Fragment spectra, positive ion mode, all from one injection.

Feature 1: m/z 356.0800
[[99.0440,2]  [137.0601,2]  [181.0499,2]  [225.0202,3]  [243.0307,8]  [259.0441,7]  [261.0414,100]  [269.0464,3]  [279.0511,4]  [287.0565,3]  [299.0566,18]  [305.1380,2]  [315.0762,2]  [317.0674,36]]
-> Formula candidates: C15H18NO7S+ (score 0.57, explains 94%). The first would be C15H17NO7S as [M+H]+. Assuming C15H18NO7S+: peaks explained: 317.0674 C13H17O7S+, 299.0566 C13H15O6S+, 259.0441 C14H11O3S+. Retention 2.5 min.

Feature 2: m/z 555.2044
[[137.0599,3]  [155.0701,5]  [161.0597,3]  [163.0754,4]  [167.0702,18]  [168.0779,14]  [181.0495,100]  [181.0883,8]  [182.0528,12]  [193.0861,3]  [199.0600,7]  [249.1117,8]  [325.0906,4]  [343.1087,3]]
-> C26H35O13+; most likely C26H34O13 as [M+H]+. No structure assigned. A better scan would help confirm this. Confidence 0.89. Retention 2.6 min.
Structure candidates for C26H34O13 [M+H]+, most likely first: COc1cc(C(=O)OCC2OC(Oc3c(OC)cc(CCCO)cc3OC)C(O)C(O)C2O)cc(OC)c1O (in silico), p=0.11; other, p=0.89
Peak assignments: 325.0906 = C15H17O8+; 249.1117 = C14H17O4+; 199.0600 = C9H11O5+; 181.0495 = C9H9O4+; 167.0702 = C9H11O3+; 163.0754 = C10H11O2+; 155.0701 = C8H11O3+

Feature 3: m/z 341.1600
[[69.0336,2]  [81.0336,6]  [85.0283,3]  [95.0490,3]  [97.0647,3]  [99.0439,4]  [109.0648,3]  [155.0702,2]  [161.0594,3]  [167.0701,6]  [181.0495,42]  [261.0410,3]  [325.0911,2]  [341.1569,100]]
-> Formula candidates: C18H21N4O3+ (score 0.26, explains 92%); C17H25O7+ (score 0.21, explains 88%). Fragments with one fitting formula: 85.0283 C4H5O2+. Retention 2.6 min.

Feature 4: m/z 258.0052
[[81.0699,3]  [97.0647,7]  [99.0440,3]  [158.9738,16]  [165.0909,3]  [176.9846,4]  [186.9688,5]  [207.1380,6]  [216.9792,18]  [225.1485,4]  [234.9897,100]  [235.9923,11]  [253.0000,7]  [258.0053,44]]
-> Likely inorganic or metal-containing ion. Confidence 0.80. Retention 2.6 min.

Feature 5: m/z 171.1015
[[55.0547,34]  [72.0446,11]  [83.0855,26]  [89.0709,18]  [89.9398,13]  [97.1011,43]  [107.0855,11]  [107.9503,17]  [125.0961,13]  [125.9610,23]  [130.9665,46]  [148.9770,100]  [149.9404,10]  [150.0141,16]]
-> The ion is C9H15O3+. Another ion of the same compound would help confirm this. Much of the strong signal is not assigned to this ion. Retention 2.7 min.

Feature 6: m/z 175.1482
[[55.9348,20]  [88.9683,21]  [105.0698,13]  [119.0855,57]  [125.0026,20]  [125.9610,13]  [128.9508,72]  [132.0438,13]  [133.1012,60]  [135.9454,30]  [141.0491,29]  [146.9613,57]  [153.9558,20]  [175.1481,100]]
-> Tentative composition C13H19+. Much of the strong signal is not assigned to this ion. Retention 2.7 min.

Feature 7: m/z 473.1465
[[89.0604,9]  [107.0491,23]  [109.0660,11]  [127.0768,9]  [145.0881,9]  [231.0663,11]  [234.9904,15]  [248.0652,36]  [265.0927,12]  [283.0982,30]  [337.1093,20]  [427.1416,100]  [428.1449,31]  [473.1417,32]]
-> Neutral losses: CH2O2 to 427.1416. Fragments with one fitting formula: 127.0768 C7H11O2+, 109.0660 C7H9O+, 89.0604 C4H9O2+. Retention 2.7 min.

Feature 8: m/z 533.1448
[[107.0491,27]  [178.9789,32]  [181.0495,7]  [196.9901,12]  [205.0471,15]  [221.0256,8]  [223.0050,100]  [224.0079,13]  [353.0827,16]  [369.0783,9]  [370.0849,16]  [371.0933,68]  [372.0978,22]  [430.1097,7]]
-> Neutral losses: C6H10O5 to 371.0933, C6H12O6 to 353.0827. Retention 2.7 min.

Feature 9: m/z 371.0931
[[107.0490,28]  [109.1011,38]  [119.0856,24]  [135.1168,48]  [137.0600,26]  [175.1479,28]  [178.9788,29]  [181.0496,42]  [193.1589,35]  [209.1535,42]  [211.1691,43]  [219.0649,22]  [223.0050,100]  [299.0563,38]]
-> Formula candidates: C15H24NaO5S2+ (score 0.14, explains 96%). Fragments with one fitting formula: 135.1168 C10H15+, 119.0856 C9H11+, 109.1011 C8H13+. Retention 2.7 min.

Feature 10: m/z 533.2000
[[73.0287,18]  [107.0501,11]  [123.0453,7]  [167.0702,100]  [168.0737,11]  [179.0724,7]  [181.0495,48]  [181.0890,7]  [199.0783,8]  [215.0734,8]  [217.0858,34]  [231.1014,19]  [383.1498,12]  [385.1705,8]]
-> Tentative composition C27H33O11+. Confidence 0.78. Retention 2.8 min.
Peak assignments: 383.1498 = C22H23O6+ (loss of C5H10O5); 231.1014 = C14H15O3+; 217.0858 = C13H13O3+; 181.0495 = C9H9O4+; 167.0702 = C9H11O3+; 123.0453 = C7H7O2+; 107.0501 = C7H7O+; 73.0287 = C3H5O2+

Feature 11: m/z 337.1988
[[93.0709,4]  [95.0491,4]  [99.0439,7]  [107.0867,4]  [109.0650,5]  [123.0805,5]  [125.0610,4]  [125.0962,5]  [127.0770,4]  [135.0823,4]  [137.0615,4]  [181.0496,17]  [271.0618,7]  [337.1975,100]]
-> Fragments with one fitting formula: 125.0610 C7H9O2+, 107.0867 C8H11+, 93.0709 C7H9+. Retention 2.8 min.

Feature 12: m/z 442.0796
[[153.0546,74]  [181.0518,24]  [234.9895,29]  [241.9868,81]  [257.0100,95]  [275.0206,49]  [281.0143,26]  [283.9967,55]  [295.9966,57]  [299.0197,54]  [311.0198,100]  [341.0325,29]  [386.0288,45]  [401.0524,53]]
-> Formula candidates: C18H20NO10S+ (score 0.28, explains 97%). Retention 2.9 min.

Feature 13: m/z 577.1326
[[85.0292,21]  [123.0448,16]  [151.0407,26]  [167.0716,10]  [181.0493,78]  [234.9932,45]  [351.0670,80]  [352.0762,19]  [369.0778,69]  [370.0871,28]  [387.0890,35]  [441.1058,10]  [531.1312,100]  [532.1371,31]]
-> Neutral losses: CH2O2 to 531.1312. Fragments with one fitting formula: 85.0292 C4H5O2+. Retention 2.9 min.

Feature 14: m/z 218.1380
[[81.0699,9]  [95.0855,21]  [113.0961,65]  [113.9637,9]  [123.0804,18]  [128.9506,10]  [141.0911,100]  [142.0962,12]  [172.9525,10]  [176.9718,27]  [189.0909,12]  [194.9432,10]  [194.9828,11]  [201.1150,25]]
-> The ion is C10H20NO4+. A better scan would help confirm this. Confidence 0.96. Retention 2.9 min.
Peak assignments: 141.0911 = C8H13O2+ (loss of C2H7NO2); 113.0961 = C7H13O+ (loss of C3H7NO3); 95.0855 = C7H11+ (loss of C3H9NO4); 81.0699 = C6H9+ (loss of C4H11NO4)

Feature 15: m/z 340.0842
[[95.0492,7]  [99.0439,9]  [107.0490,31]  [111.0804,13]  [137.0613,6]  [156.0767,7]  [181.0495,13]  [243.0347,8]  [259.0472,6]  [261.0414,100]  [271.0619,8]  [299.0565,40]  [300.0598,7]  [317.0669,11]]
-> Formula candidates: C15H18NO6S+ (score 0.44, explains 84%). Retention 2.9 min.

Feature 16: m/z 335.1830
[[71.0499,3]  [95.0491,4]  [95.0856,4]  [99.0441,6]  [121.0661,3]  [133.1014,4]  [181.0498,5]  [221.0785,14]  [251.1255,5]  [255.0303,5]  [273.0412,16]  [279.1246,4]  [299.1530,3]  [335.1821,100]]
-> C17H28NaO5+; most likely C17H28O5 as [M+Na]+. No structure assigned. Confidence 0.77. Retention 2.9 min.
Peak assignments: 335.1821 = precursor; 221.0785 = C10H14NaO4+ (loss of C7H14O); 181.0498 = C9H9O4+ (loss of C8H19NaO); 133.1014 = C10H13+; 121.0661 = C8H9O+; 99.0441 = C5H7O2+; 95.0856 = C7H11+; 95.0491 = C6H7O+; 71.0499 = C4H7O+

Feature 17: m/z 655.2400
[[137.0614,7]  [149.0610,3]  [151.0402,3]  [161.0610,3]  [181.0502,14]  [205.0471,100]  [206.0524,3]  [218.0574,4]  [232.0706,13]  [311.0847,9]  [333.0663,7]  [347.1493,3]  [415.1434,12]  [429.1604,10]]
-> C32H40NaO13+; most likely C32H40O13 as [M+Na]+. No structure assigned. Confidence 0.89. Retention 3.0 min.
Structure candidates for C32H40O13 [M+Na]+, most likely first: COc1cc(C(O)C(CO)Oc2c(OC)cc(C(O)C(CO)Oc3c(OC)cc(C=CCO)cc3OC)cc2OC)ccc1O (in silico), p=0.08; COc1cc(C(O)C(CO)Oc2c(OC)cc(C=CCO)cc2OC)ccc1OC(CO)C(O)c1cc(OC)c(O)c(OC)c1 (in silico), p=0.03; other, p=0.89
Peak assignments: 205.0471 = C9H10NaO4+; 181.0502 = C9H9O4+

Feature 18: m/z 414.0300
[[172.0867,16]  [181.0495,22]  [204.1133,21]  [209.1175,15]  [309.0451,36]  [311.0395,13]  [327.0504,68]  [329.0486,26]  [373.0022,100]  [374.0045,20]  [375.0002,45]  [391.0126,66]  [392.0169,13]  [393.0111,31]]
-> No confident match or formula. Retention 3.0 min.

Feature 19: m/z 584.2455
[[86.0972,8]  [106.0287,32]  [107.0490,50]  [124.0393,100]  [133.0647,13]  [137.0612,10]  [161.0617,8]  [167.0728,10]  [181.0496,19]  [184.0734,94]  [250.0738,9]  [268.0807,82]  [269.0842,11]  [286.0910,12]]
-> Fragments with one fitting formula: 86.0972 C5H12N+. Retention 3.0 min.

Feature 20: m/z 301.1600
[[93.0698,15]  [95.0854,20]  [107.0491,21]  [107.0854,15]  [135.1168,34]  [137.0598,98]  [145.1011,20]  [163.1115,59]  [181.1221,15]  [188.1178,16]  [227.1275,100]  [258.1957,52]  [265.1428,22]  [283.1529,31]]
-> Fragments with one fitting formula: 145.1011 C11H13+, 135.1168 C10H15+. Retention 3.0 min.

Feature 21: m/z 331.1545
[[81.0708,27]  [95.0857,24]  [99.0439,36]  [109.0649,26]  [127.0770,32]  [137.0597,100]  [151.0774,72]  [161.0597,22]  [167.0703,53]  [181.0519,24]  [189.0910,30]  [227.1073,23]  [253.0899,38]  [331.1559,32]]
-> C19H23O5+; most likely C19H22O5 as [M+H]+. No structure assigned. Confidence 0.87. Retention 3.1 min.
Peak assignments: 331.1559 = precursor; 227.1073 = C15H15O2+ (loss of C4H8O3); 189.0910 = C12H13O2+ (loss of C7H10O3); 167.0703 = C9H11O3+ (loss of C10H12O2); 161.0597 = C10H9O2+ (loss of C9H14O3); 137.0597 = C8H9O2+ (loss of C11H14O3); 109.0649 = C7H9O+; 99.0439 = C5H7O2+; 95.0857 = C7H11+; 81.0708 = C6H9+

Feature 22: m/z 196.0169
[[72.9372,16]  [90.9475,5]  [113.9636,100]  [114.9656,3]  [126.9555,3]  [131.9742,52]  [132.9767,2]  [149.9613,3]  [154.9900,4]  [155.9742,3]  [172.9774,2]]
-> Likely inorganic or metal-containing ion. Confidence 0.80. Retention 3.1 min.

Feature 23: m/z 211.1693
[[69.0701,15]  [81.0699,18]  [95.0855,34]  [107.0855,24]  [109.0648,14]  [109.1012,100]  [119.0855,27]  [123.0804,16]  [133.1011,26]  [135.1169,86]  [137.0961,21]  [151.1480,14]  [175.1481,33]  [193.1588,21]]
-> C13H23O2+; most likely C13H22O2 as [M+H]+. No structure assigned. Confidence 0.83. Retention 3.1 min.
Peak assignments: 193.1588 = C13H21O+ (loss of H2O); 175.1481 = C13H19+ (loss of 2 H2O); 151.1480 = C11H19+ (loss of C2H4O2); 137.0961 = C9H13O+ (loss of C4H10O); 135.1169 = C10H15+ (loss of C3H8O2); 133.1011 = C10H13+ (loss of C3H10O2); 109.1012 = C8H13+ (loss of C5H10O2); 109.0648 = C7H9O+ (loss of C6H14O); 107.0855 = C8H11+ (loss of C5H12O2); 95.0855 = C7H11+ (loss of C6H12O2); 81.0699 = C6H9+ (loss of C7H14O2); 69.0701 = C5H9+ (loss of C8H14O2)

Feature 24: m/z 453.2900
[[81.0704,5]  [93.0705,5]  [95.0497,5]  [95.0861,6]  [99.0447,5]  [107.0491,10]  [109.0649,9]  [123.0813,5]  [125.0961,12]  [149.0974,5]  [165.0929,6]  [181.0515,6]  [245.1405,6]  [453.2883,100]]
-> Fragments with one fitting formula: 95.0861 C7H11+, 93.0705 C7H9+, 81.0704 C6H9+. Retention 3.2 min.

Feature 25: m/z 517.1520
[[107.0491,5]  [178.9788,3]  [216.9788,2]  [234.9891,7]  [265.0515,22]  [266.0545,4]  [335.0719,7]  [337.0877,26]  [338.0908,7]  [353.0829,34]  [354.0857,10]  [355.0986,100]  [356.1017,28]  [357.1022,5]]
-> Neutral losses: C6H10O5 to 355.0986, C6H12O6 to 337.0877. Retention 3.2 min.

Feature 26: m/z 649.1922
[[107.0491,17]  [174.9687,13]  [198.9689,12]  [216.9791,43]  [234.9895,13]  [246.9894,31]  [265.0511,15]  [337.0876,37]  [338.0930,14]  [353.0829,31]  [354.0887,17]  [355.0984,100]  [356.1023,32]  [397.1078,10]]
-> Formula candidates: C35H37O8S2+ (score 0.15, explains 100%). Retention 3.2 min.

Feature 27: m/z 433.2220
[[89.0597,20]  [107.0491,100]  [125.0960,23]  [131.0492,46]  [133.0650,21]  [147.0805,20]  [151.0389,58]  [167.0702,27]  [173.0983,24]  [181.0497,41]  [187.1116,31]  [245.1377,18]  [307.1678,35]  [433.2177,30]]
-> C24H33O7+; most likely C24H32O7 as [M+H]+. No structure assigned. Confidence 0.77. Retention 3.2 min.
Peak assignments: 433.2177 = precursor; 307.1678 = C21H23O2+ (loss of C3H10O5); 245.1377 = C12H21O5+ (loss of C12H12O2); 187.1116 = C13H15O+; 181.0497 = C9H9O4+; 167.0702 = C9H11O3+; 151.0389 = C8H7O3+; 147.0805 = C10H11O+; 133.0650 = C9H9O+; 131.0492 = C9H7O+; 107.0491 = C7H7O+

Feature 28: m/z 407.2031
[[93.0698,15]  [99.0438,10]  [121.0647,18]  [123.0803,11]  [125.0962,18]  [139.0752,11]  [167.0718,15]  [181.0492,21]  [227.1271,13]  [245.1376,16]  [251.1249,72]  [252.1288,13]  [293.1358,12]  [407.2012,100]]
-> C20H32NaO7+; most likely C20H32O7 as [M+Na]+. No structure assigned. A better scan would help confirm this. Confidence 0.73. Retention 3.2 min.
Peak assignments: 407.2012 = precursor; 251.1249 = C12H20NaO4+ (loss of C8H12O3); 181.0492 = C9H9O4+; 167.0718 = C9H11O3+; 139.0752 = C8H11O2+; 121.0647 = C8H9O+; 99.0438 = C5H7O2+; 93.0698 = C7H9+

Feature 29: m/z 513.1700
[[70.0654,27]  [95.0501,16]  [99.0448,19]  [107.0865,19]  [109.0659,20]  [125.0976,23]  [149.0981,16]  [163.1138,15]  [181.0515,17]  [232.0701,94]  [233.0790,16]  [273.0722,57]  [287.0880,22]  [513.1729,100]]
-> Likely metal adduct ion. Confidence 0.50. Retention 3.2 min.

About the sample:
Organism: Homo sapiens
MS platform: Q Exactive
Preparation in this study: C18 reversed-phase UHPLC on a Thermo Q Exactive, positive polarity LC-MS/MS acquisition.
Sample metadata: material: feces; method: C18 RP-UHPLC, positive mode, Q Exactive
Dataset: ONR HumanStudy
Keywords: Sleep
